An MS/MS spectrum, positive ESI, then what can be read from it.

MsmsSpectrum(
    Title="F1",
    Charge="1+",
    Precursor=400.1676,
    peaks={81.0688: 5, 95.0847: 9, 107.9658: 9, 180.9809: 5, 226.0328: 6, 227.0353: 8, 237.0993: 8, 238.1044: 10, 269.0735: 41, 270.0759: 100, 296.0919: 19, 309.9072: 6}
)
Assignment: Likely formula C21H25N3O3S ([M+H]+, ion C21H26N3O3S+). Some main peaks are unassigned, so the spectrum may be mixed. Retention 487 s.

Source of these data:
Organism or sample type: Homo sapiens
Instrument: Orbitrap Fusion Lumos
Method: C18 HSS T3, positive mode
Extract: cold ethanol protein precipitation
Material: plasma (NIST SRM 1950)
Title: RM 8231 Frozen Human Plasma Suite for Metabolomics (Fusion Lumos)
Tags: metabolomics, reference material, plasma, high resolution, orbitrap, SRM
